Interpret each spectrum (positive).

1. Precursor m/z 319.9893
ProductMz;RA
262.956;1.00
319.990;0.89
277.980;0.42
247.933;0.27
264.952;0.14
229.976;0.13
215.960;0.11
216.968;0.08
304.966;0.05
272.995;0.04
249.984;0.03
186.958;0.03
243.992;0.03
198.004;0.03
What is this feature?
Reads as inorganic or metal-containing ion. Retention time: 518 s.

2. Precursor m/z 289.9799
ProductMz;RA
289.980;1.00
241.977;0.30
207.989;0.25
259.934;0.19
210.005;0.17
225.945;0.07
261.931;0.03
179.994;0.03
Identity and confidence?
Reads as inorganic or metal-containing ion. Retention time: 614 s.

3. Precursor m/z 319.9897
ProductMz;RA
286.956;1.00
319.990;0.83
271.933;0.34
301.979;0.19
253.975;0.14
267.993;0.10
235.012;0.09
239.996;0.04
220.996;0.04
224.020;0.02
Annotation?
Reads as inorganic or metal-containing ion. Retention time: 500 s.

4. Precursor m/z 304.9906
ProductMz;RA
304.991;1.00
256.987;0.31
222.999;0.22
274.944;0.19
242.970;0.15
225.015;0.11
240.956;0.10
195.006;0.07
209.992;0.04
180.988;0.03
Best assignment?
Candidate ion formulas, none certain: C11H11Cl2N2O2S+, score 0.54. If right, neutral C11H10Cl2N2O2S, [M+H]+. If C11H11Cl2N2O2S+: peaks explained: 274.944 C9H5Cl2N2O2S+, 256.987 C10H7Cl2N2O2+, 240.956 C9H3Cl2N2O2+, 225.015 C11H10ClOS+, 222.999 C11H8ClOS+, 195.006 C10H8ClS+, 180.988 C9H6ClS+. Precursor loses CH4S to 256.987. Retention time: 422 s.

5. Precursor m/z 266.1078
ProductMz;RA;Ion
182.050;1.00;C6H8N5S+ (*Nc1nc(SC)nc2nc[nH]c12)
266.108;0.69;precursor
134.047;0.27;C5H4N5+
165.024;0.10;C6H5N4S+ (*c1nc(SC)nc2nc[nH]c12)
248.097;0.08;C11H14N5S+ (loss of H2O)
167.026;0.04;
231.071;0.02;
Best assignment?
[M+H]+ of C11H15N5OS, probably CSc1nc(NCC=C(C)CO)c2[nH]cnc2n1. Likely class: Imidazopyrimidines. Retention time: 298 s.
Chance of each structure for C11H15N5OS [M+H]+: CSc1nc(NCC=C(C)CO)c2[nH]cnc2n1 79%; none of these 21%

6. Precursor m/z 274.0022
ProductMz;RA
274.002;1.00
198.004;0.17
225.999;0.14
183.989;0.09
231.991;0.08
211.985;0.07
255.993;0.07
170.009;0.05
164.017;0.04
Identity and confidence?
Reads as iron adduct ion (FeC11H10N2O3+). Retention time: 418 s.

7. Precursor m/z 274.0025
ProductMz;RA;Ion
255.992;1.00;C10H10NOS3+ (loss of H2O)
274.003;0.76;precursor
223.012;0.62;
240.968;0.48;
211.012;0.36;
208.995;0.20;
179.993;0.12;C8H6NS2+ (loss of C2H6O2S)
164.016;0.04;C8H6NOS+
Which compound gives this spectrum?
Likely formula C10H11NO2S3 ([M+H]+, ion C10H12NO2S3+). This scan alone may not settle the call. Retention time: 387 s.

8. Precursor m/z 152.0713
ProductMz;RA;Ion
110.061;1.00;C6H8NO+ (loss of C2H2O)
92.050;0.14;C6H6N+ (loss of C2H4O2)
152.071;0.11;precursor
Identity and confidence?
Likely formula C8H9NO2 ([M+H]+, ion C8H10NO2+). This scan alone may not settle the call. Retention time: 107 s.
Chance of each structure for C8H9NO2 [M+H]+: Acetaminophen, CC(=O)Nc1ccc(O)cc1 35%; 2-Acetamidophenol, CC(=O)Nc1ccccc1O 15%; none of these 50%

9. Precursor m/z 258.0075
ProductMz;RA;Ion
210.004;1.00;C9H8NOS2+ (loss of CH4S)
258.008;0.81;precursor
242.985;0.14;
182.009;0.04;C8H8NS2+ (loss of C2H4OS)
Best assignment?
Ion formula probably C10H12NOS3+. Retention time: 581 s.
Chance of each structure for C10H11NOS3 [M+H]+: CSc1cc(O)c(SC)c2sc(C)nc12 (in silico) 13%; none of these 87%

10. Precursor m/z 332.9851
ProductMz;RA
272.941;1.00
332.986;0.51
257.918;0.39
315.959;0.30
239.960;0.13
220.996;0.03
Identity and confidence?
Reads as inorganic or metal-containing ion. Retention time: 528 s.

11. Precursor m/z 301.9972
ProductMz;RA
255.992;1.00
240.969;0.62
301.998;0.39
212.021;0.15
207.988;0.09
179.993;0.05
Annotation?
Reads as metal adduct ion. Retention time: 407 s.

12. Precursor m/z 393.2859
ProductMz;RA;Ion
376.259;1.00;C21H34N3O3+ (loss of NH3)
302.187;0.21;
292.202;0.13;C16H26N3O2+
209.129;0.07;C11H17N2O2+
Annotation?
[M+NH4]+ of C21H33N3O3; best candidate, uncertain: CC(C)(C)C(=O)Nc1cc(NC(=O)C(C)(C)C)cc(NC(=O)C(C)(C)C)c1. Likely class: Benzene and substituted derivatives. Retention time: 575 s.
Chance of each structure for C21H33N3O3 [M+NH4]+: CC(C)(C)C(=O)Nc1cc(NC(=O)C(C)(C)C)cc(NC(=O)C(C)(C)C)c1 65%; N-[3,5-bis(2-methylbutanoylamino)phenyl]-2-methylbutanamide, CCC(C)C(=O)Nc1cc(NC(=O)C(C)CC)cc(NC(=O)C(C)CC)c1 5%; none of these 30%

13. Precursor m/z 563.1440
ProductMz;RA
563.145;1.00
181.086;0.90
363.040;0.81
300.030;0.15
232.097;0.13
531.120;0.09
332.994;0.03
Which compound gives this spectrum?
Candidate ion formulas, none certain: C19H31O19+, score 0.38. Precursor loses CH4O to 531.120. Retention time: 494 s.

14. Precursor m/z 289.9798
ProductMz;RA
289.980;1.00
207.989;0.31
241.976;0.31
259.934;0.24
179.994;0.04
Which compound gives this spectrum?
Reads as inorganic or metal-containing ion. This scan alone may not settle the call. Retention time: 617 s.

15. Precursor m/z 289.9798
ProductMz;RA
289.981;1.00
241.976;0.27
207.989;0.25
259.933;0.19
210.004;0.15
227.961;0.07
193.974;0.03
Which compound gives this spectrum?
Reads as inorganic or metal-containing ion. Retention time: 615 s.

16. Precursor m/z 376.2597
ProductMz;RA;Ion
376.259;1.00;precursor
292.202;0.18;C16H26N3O2+ (*Nc1cc(NC(=O)C(C)(C)C)cc(NC(=O)C(C)(C)C)c1)
209.128;0.16;C11H17N2O2+
302.186;0.14;C17H24N3O2+ (loss of C4H10O)
275.176;0.09;C16H23N2O2+ (*c1cc(NC(=O)C(C)(C)C)cc(NC(=O)C(C)(C)C)c1)
125.071;0.04;C6H9N2O+
What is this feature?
[M+H]+ of C21H33N3O3, probably CC(C)(C)C(=O)Nc1cc(NC(=O)C(C)(C)C)cc(NC(=O)C(C)(C)C)c1. Likely class: Benzene and substituted derivatives. Retention time: 585 s.
Chance of each structure for C21H33N3O3 [M+H]+: CC(C)(C)C(=O)Nc1cc(NC(=O)C(C)(C)C)cc(NC(=O)C(C)(C)C)c1 71%; none of these 29%

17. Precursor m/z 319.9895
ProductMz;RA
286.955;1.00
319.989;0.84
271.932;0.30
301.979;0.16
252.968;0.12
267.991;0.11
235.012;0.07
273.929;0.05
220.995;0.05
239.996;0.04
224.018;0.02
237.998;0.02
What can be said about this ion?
Reads as inorganic or metal-containing ion. Retention time: 501 s.

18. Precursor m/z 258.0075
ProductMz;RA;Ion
210.004;1.00;C9H8NOS2+ (loss of CH4S)
258.007;0.92;precursor
242.984;0.15;
182.009;0.04;
166.032;0.04;
Identity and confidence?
Ion formula probably C10H12NOS3+. Retention time: 579 s.
Chance of each structure for C10H11NOS3 [M+H]+: CSc1cc(O)c(SC)c2sc(C)nc12 (in silico) 13%; none of these 87%

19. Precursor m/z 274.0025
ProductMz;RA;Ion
255.991;1.00;C10H10NOS3+ (loss of H2O)
274.002;0.85;precursor
223.012;0.82;
240.968;0.46;
211.012;0.40;
179.994;0.23;C8H6NS2+ (loss of C2H6O2S)
207.989;0.23;C9H6NOS2+ (loss of CH6OS)
212.973;0.08;
195.989;0.07;C8H6NOS2+ (loss of C2H6OS)
164.016;0.04;
Identity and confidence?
Likely formula C10H11NO2S3 ([M+H]+, ion C10H12NO2S3+). Retention time: 388 s.

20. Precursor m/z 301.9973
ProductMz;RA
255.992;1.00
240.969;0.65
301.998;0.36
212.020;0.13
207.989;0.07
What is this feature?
Reads as metal adduct ion. Retention time: 405 s.

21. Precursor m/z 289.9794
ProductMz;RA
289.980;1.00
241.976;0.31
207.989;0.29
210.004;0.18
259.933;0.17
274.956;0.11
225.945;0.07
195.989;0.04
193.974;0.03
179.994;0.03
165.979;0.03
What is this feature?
Reads as inorganic or metal-containing ion. Retention time: 600 s.

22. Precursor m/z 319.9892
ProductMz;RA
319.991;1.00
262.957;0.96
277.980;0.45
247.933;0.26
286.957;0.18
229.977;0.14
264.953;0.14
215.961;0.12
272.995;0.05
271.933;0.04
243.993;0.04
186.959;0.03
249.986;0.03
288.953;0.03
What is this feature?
Reads as inorganic or metal-containing ion. Retention time: 515 s.

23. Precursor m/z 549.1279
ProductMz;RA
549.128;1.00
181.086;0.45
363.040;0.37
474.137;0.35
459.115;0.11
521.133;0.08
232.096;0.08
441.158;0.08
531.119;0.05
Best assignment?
Candidate ion formulas, none certain: C31H21N2O8+, score 0.10. Precursor loses H2O to 531.119, CO to 521.133. Retention time: 452 s.

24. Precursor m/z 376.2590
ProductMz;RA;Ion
376.259;1.00;precursor
292.202;0.17;C16H26N3O2+ (loss of C5H8O)
209.128;0.13;C11H17N2O2+
302.186;0.13;C17H24N3O2+ (loss of C4H10O)
275.175;0.09;C16H23N2O2+
218.129;0.07;C12H16N3O+
126.055;0.03;C6H8NO2+
Which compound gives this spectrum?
[M+H]+ of C21H33N3O3; best candidate, uncertain: CC(C)(C)C(=O)Nc1cc(NC(=O)C(C)(C)C)cc(NC(=O)C(C)(C)C)c1. Likely class: Benzene and substituted derivatives. Retention time: 571 s.
Chance of each structure for C21H33N3O3 [M+H]+: CC(C)(C)C(=O)Nc1cc(NC(=O)C(C)(C)C)cc(NC(=O)C(C)(C)C)c1 68%; none of these 32%

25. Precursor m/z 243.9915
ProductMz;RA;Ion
195.988;1.00;C8H6NOS2+ (loss of CH4S)
243.992;0.99;precursor
228.968;0.30;
166.986;0.09;
152.016;0.03;
Which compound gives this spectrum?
Ion formula probably C9H10NOS3+. Retention time: 476 s.

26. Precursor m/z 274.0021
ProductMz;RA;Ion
274.002;1.00;precursor
198.004;0.18;C8H8NOS2+ (loss of C2H4OS)
225.999;0.15;C9H8NO2S2+ (loss of CH4S)
183.988;0.11;C7H6NOS2+ (loss of C3H6OS)
194.027;0.10;C9H8NO2S+ (loss of CH4S2)
216.968;0.09;
240.968;0.09;
229.977;0.08;C8H8NOS3+ (loss of C2H4O)
255.991;0.07;C10H10NOS3+ (loss of H2O)
211.984;0.07;C8H6NO2S2+ (loss of C2H6S)
164.016;0.06;C8H6NOS+
180.012;0.04;C8H6NO2S+ (loss of C2H6S2)
170.010;0.03;C7H8NS2+
207.034;0.03;
What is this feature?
[M+H]+ of C10H11NO2S3; best candidate, uncertain: 7-hydroxy-5,8-bis(methylsulanyl)-4H-1,4-benzothiazin-3-one, CSc1cc(O)c(SC)c2c1NC(=O)CS2. Retention time: 416 s.
Chance of each structure for C10H11NO2S3 [M+H]+: 7-hydroxy-5,8-bis(methylsulanyl)-4H-1,4-benzothiazin-3-one, CSc1cc(O)c(SC)c2c1NC(=O)CS2 67%; none of these 33%

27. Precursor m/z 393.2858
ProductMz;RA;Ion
376.259;1.00;C21H34N3O3+ (loss of NH3)
302.188;0.20;
292.202;0.12;C16H26N3O2+
209.128;0.06;C11H17N2O2+
What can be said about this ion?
[M+NH4]+ of C21H33N3O3; best candidate, uncertain: CC(C)(C)C(=O)Nc1cc(NC(=O)C(C)(C)C)cc(NC(=O)C(C)(C)C)c1. Likely class: Benzene and substituted derivatives. Retention time: 571 s.
Chance of each structure for C21H33N3O3 [M+NH4]+: CC(C)(C)C(=O)Nc1cc(NC(=O)C(C)(C)C)cc(NC(=O)C(C)(C)C)c1 65%; N-[3,5-bis(2-methylbutanoylamino)phenyl]-2-methylbutanamide, CCC(C)C(=O)Nc1cc(NC(=O)C(C)CC)cc(NC(=O)C(C)CC)c1 5%; none of these 30%

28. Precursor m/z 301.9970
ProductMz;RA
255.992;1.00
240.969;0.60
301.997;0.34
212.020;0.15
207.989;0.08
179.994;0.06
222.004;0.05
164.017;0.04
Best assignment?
Reads as metal adduct ion. Retention time: 419 s.

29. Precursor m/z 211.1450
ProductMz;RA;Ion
211.145;1.00;precursor
70.066;0.25;C4H8N+
154.074;0.22;
98.061;0.15;C5H8NO+
138.129;0.08;C9H16N+ (loss of C2H3NO2)
114.092;0.05;C6H12NO+ (loss of C5H7NO)
Annotation?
Tentatively Cyclo(proline-leucine), CC(C)CC1NC(=O)C2CCCN2C1=O or a related isomer (C11H18N2O2, [M+H]+). Retention time: 128 s.
Chance of each structure for C11H18N2O2 [M+H]+: Cyclo(proline-leucine), CC(C)CC1NC(=O)C2CCCN2C1=O 58%; CCCCC1NC(=O)C2CCCN2C1=O 9%; none of these 33%

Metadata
Source: Burkholderia cenocepacia
Instrument: impact II
Sample metadata: strain: J21315; medium: LB; time: 48 h; extract: ethyl acetate
Project: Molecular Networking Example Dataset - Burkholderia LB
